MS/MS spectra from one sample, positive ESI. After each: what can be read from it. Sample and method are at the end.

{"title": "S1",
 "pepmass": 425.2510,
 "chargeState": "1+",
 "msms": [[407.241, 999, "C21H36NaO6+ loss of H2O"], [425.252, 807, "C21H38NaO7+ (precursor)"], [379.246, 263, "C20H36NaO5+ loss of CH2O2"], [363.251, 243, "C20H36NaO4+ loss of CH2O3"]]}
Assignment: Best ion formula, uncertain: C21H38NaO7+. Observed at 5.9 min.

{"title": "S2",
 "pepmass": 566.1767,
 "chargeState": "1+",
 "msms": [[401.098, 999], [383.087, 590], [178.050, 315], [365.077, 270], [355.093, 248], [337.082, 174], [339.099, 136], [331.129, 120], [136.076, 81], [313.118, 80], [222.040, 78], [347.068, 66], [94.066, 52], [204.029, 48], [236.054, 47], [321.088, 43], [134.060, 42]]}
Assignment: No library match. Formula candidates: C28H28N3O10+ (score 0.16, explains 97%). Low-mass fragments fit 136.076 C8H10NO+, 94.066 C6H8N+. Observed at 6.0 min.

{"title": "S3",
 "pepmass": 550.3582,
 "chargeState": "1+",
 "msms": [[335.258, 999], [353.269, 892, "C21H37O4+"], [317.248, 470], [243.159, 308, "C13H23O4+"], [207.138, 300, "C13H19O2+"], [193.122, 269, "C12H17O2+"], [229.144, 248, "C12H21O4+"], [371.279, 198, "C21H39O5+"], [255.196, 178, "C15H27O3+"], [127.112, 164, "C8H15O+"], [165.128, 159, "C11H17O+"], [237.185, 109, "C15H25O2+"], [161.133, 106, "C12H17+"], [179.143, 97, "C12H19O+"], [109.102, 93, "C8H13+"], [147.117, 93, "C11H15+"], [299.238, 89, "C21H31O+"], [99.081, 78, "C6H11O+"], [95.086, 76, "C7H11+"], [119.086, 73, "C9H11+"], [289.253, 63, "C20H33O+"], [81.071, 61, "C6H9+"]]}
Assignment: Likely formula C27H48O10 ([M+NH4]+, ion C27H52NO10+). Observed at 6.0 min.

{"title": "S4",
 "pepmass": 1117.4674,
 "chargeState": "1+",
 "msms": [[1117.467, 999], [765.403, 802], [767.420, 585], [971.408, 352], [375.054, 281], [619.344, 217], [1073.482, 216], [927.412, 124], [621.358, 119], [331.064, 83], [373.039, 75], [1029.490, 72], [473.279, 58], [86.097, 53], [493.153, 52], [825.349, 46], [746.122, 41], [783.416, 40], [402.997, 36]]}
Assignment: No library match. No formula scored well. Losses from the precursor: CO2 to 1073.482, C6H10O4 to 971.408. Low-mass fragments fit 86.097 C5H12N+. Observed at 6.0 min.

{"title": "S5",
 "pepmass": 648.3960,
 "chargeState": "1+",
 "msms": [[271.242, 999, "C20H31+"], [95.086, 818, "C7H11+"], [109.102, 760, "C8H13+"], [121.101, 638, "C9H13+"], [215.180, 624, "C16H23+"], [161.132, 620, "C12H17+"], [149.133, 618, "C11H17+"], [81.071, 614, "C6H9+"], [163.148, 611, "C12H19+"], [107.086, 587, "C8H11+"], [119.086, 484, "C9H11+"], [147.117, 448, "C11H15+"], [175.148, 445, "C13H19+"], [85.029, 439, "C4H5O2+"], [145.050, 413, "C6H9O4+"], [135.117, 400, "C10H15+"], [123.117, 332, "C9H15+"], [201.164, 317, "C15H21+"], [177.164, 305, "C13H21+"], [159.117, 289, "C12H15+"], [189.164, 283, "C14H21+"], [105.070, 278, "C8H9+"]]}
Assignment: [M+NH4]+ of C32H54O12; a weak lead is Lyciumoside I, C=CC(C)(CCC=C(C)CCC=C(C)CCC=C(C)COC1OC(CO)C(O)C(O)C1O)OC1OC(CO)C(O)C(O)C1O or something close to it. Observed at 6.1 min.

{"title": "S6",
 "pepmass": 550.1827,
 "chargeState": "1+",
 "msms": [[385.103, 999, "C19H17N2O7+"], [339.098, 446, "C18H15N2O5+"], [367.093, 353, "C19H15N2O6+"], [178.050, 264, "C9H8NO3+"], [349.082, 182, "C19H13N2O5+"], [323.103, 101, "C18H15N2O4+"], [331.129, 99, "C17H19N2O5+"], [136.076, 67, "C8H10NO+"], [313.118, 67, "C17H17N2O4+"], [188.035, 64, "C10H6NO3+"], [206.045, 61, "C10H8NO4+"], [295.108, 57, "C17H15N2O3+"], [307.072, 55, "C17H11N2O4+"], [134.060, 47, "C8H8NO+"]]}
Assignment: Likely formula C28H27N3O9 ([M+H]+, ion C28H28N3O9+). Observed at 6.2 min.

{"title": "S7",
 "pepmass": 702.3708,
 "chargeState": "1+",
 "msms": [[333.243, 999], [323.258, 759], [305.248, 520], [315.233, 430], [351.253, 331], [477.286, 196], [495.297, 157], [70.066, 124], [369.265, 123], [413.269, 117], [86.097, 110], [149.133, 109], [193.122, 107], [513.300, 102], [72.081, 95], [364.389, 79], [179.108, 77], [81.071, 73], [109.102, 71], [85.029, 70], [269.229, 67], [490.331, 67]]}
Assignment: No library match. Formula candidates: C34H56NO14+ (score 0.51, explains 89%). Assuming C34H56NO14+: main product ions: 495.297 C27H43O8+, 490.331 C32H44NO3+, 477.286 C27H41O7+, 413.269 C26H37O4+, 369.265 C21H37O5+, 351.253 C21H35O4+, 333.243 C21H33O3+, 323.258 C20H35O3+, 315.233 C21H31O2+, 305.248 C20H33O2+, 193.122 C12H17O2+, 179.108 C11H15O2+, 149.133 C11H17+, 109.102 C8H13+, 85.029 C4H5O2+, 81.071 C6H9+. Observed at 6.4 min.

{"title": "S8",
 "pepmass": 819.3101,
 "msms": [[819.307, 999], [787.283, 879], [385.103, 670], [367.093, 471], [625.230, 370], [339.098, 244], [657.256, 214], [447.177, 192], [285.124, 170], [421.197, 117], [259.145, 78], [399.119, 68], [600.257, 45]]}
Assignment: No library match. No formula scored well. Losses from the precursor: CH4O to 787.283, C6H10O5 to 657.256. Observed at 6.4 min.

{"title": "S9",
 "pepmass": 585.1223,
 "msms": [[585.123, 999, "C26H26NaO14+ (precursor)"], [541.133, 289, "C25H26NaO12+ loss of CO2"], [337.068, 249, "C17H14NaO6+"], [499.118, 129], [413.176, 98], [336.061, 75, "C17H13NaO6+•"], [337.235, 51], [271.043, 46, "C9H12NaO8+"], [86.097, 24], [227.053, 21, "C8H12NaO6+"], [169.101, 18, "C13H13+"], [234.175, 17], [170.805, 17], [134.977, 17], [110.019, 15]]}
Assignment: Best ion formula, uncertain: C26H26NaO14+. This scan alone may not settle the call. Observed at 6.4 min.

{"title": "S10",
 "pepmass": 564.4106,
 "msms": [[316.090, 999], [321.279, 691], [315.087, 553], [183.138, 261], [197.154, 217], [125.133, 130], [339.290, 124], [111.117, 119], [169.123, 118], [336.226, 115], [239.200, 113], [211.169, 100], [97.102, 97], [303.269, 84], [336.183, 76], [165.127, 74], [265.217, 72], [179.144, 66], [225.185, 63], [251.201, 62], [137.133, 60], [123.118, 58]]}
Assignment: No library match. No formula scored well. Low-mass fragments fit 169.123 C10H17O2+, 137.133 C10H17+, 125.133 C9H17+, 111.117 C8H15+, 97.102 C7H13+. Observed at 6.4 min.

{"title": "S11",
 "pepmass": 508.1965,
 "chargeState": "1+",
 "msms": [[195.065, 999, "C10H11O4+"], [328.094, 465, "C18H16O6+•"], [153.055, 336, "C8H9O3+"], [345.133, 233, "C19H21O6+"], [136.076, 210, "C8H10NO+"], [121.065, 202, "C8H9O+"], [164.071, 201, "C9H10NO2+"], [149.060, 199, "C9H9O2+"], [371.112, 105, "C20H19O7+"], [508.198, 92, "C28H30NO8+ (precursor)"], [137.060, 88, "C8H9O2+"], [104.108, 58, "C5H14NO+"], [165.055, 57, "C9H9O3+"], [184.073, 54], [133.028, 52, "C8H5O2+"], [177.055, 48, "C10H9O3+"], [339.087, 41, "C19H15O6+"]]}
Assignment: Best ion formula, uncertain: C28H30NO8+. Observed at 6.5 min.

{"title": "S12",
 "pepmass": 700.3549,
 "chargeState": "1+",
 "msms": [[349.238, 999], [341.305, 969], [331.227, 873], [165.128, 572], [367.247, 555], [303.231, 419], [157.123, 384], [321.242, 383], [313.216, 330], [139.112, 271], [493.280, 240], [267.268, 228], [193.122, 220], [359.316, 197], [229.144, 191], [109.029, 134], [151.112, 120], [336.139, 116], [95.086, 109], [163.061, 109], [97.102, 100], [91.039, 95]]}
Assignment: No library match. Formula candidates: C34H54NO14+ (score 0.55, explains 100%). Top candidate: [M+NH4]+ of C34H50O14. Assuming C34H54NO14+: fragments: 493.280 C27H41O8+, 367.247 C21H35O5+, 359.316 C21H43O4+, 349.238 C21H33O4+, 341.305 C21H41O3+, 336.139 C24H18NO+, 331.227 C21H31O3+, 321.242 C20H33O3+, 313.216 C21H29O2+, 303.231 C20H31O2+, 267.268 C18H35O+, 229.144 C12H21O4+, 193.122 C12H17O2+, 165.128 C11H17O+, 163.061 C6H11O5+, 157.123 C9H17O2+, 151.112 C10H15O+, 139.112 C9H15O+, 109.029 C6H5O2+, 97.102 C7H13+, 95.086 C7H11+, 91.039 C3H7O3+. Observed at 6.6 min.

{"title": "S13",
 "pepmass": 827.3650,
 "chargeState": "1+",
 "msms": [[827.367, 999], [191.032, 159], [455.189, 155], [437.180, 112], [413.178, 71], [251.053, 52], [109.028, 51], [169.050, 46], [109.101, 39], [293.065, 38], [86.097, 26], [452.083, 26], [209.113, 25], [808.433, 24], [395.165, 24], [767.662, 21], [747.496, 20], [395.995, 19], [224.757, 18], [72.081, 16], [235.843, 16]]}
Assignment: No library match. No formula scored well. Low-mass fragments fit 109.101 C8H13+, 109.028 C6H5O2+, 86.097 C5H12N+, 72.081 C4H10N+. Observed at 6.7 min.

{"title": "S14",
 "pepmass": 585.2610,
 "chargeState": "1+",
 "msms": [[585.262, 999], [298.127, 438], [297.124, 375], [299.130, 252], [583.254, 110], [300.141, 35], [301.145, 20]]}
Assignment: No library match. Formula candidates: C22H41N4O14+ (score 0.39, explains 80%). Observed at 6.9 min.

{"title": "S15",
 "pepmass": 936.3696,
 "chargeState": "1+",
 "msms": [[636.224, 999, "C37H34NO9+"], [499.139, 584, "C29H23O8+"], [662.201, 449], [298.120, 368, "C16H16N3O3+"], [773.308, 357, "C45H45N2O10+"], [297.113, 340, "C18H17O4+"], [525.117, 269], [482.099, 247], [339.086, 215, "C19H15O6+"], [121.065, 188, "C8H9O+"], [481.127, 184], [799.289, 172], [473.159, 162, "C28H25O7+"], [136.076, 134, "C8H10NO+"], [610.244, 119, "C36H36NO8+"], [324.100, 111, "C19H16O5+•"], [265.086, 109, "C17H13O3+"], [201.055, 103, "C12H9O3+"], [164.071, 89, "C9H10NO2+"], [323.092, 89, "C19H15O5+"], [461.185, 77], [311.090, 69]]}
Assignment: [M+H]+ of C54H53N3O12; a weak lead is COc1cc(C2Oc3c(OC)cc(C=C(Oc4ccc(C=CC(=O)NCCc5ccc(O)cc5)cc4OC)C(=O)NCCc4ccc(O)cc4)cc3C2C(=O)NCCc2ccc(O)cc2)ccc1O or something close to it. Observed at 7.0 min.
Ranked candidates for C54H53N3O12 [M+H]+: COc1cc(C2Oc3c(OC)cc(C=C(Oc4ccc(C=CC(=O)NCCc5ccc(O)cc5)cc4OC)C(=O)NCCc4ccc(O)cc4)cc3C2C(=O)NCCc2ccc(O)cc2)ccc1O 38%; COc1cc(C=C(Oc2cc3c(cc2OC)C=C(C(=O)NCCc2ccc(O)cc2)C(C(=O)NCCc2ccc(O)cc2)C3c2ccc(O)c(OC)c2)C(=O)NCCc2ccc(O)cc2)ccc1O 18%; not listed 44%

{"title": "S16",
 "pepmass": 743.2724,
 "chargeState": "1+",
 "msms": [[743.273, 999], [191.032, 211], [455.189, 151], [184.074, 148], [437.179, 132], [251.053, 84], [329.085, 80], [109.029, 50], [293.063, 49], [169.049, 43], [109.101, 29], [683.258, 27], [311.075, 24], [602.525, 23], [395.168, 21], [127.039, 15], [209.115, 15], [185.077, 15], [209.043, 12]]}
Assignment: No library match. Formula candidates: C32H48NaO18+ (score 0.43, explains 94%). Low-mass fragments fit 127.039 C6H7O3+, 109.101 C8H13+, 109.029 C6H5O2+. Observed at 7.8 min.

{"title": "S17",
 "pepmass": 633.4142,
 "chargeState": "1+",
 "msms": [[167.107, 999, "C10H15O2+"], [121.102, 512, "C9H13+"], [221.153, 480, "C14H21O2+"], [233.153, 417, "C15H21O2+"], [107.086, 400, "C8H11+"], [145.101, 377, "C11H13+"], [157.102, 338, "C12H13+"], [119.086, 316, "C9H11+"], [159.117, 311, "C12H15+"], [133.101, 289, "C10H13+"], [181.122, 285, "C11H17O2+"], [197.133, 280, "C15H17+"], [171.117, 277, "C13H15+"], [209.132, 244, "C16H17+"], [93.070, 241, "C7H9+"], [633.412, 238, "C40H57O6+ (precursor)"], [109.101, 232, "C8H13+"], [95.086, 228, "C7H11+"], [161.096, 222, "C11H13O+"], [173.132, 205, "C13H17+"], [135.081, 200, "C9H11O+"], [183.117, 196, "C14H15+"]]}
Assignment: Best ion formula, uncertain: C40H57O6+. Observed at 8.2 min.

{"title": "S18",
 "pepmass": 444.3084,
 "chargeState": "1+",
 "msms": [[199.073, 999, "C6H16O5P+"], [299.162, 765, "C12H28O6P+"], [399.251, 387, "C18H40O7P+ loss of C2H7N"], [101.097, 300, "C6H13O+"], [57.071, 211, "C4H9+"], [83.086, 151, "C6H11+"], [143.010, 79, "C2H8O5P+"], [55.055, 68, "C4H7+"]]}
Assignment: Likely formula C20H43O7P ([M+NH4]+, ion C20H47NO7P+). Observed at 8.2 min.

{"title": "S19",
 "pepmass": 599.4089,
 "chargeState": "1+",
 "msms": [[167.107, 999, "C10H15O2+"], [221.153, 970, "C14H21O2+"], [107.086, 766, "C8H11+"], [121.101, 748, "C9H13+"], [233.154, 711, "C15H21O2+"], [599.409, 710, "C40H55O4+ (precursor)"], [97.065, 698, "C6H9O+"], [181.122, 595, "C11H17O2+"], [95.086, 554, "C7H11+"], [119.086, 526, "C9H11+"], [83.086, 510, "C6H11+"], [209.133, 504, "C16H17+"], [157.101, 504, "C12H13+"], [145.101, 488, "C11H13+"], [125.096, 452, "C8H13O+"], [139.112, 444, "C9H15O+"], [133.101, 417, "C10H13+"], [113.096, 415, "C7H13O+"], [197.133, 399, "C15H17+"], [155.107, 386, "C9H15O2+"], [93.070, 372, "C7H9+"], [299.201, 361, "C20H27O2+"]]}
Assignment: Best ion formula, uncertain: C40H55O4+. Observed at 8.3 min.

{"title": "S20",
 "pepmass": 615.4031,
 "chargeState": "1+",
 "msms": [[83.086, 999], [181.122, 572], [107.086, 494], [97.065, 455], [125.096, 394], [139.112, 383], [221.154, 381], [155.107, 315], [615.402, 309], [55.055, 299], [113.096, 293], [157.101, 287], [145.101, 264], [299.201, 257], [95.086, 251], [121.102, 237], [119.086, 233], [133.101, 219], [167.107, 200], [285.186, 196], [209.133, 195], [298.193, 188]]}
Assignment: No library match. Formula candidates: C40H55O5+ (score 0.44, explains 95%); C33H60O8P+ (score 0.44, explains 95%). Low-mass fragments fit 157.101 C12H13+, 145.101 C11H13+, 139.112 C9H15O+, 133.101 C10H13+, 125.096 C8H13O+, 121.102 C9H13+, 119.086 C9H11+, 113.096 C7H13O+, 107.086 C8H11+, 97.065 C6H9O+, 95.086 C7H11+, 83.086 C6H11+. Observed at 8.4 min.

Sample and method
Species named by the depositors: Viridiplantae
Instrument: Orbitrap Fusion
Setting: botanical garden, adult live plants
Data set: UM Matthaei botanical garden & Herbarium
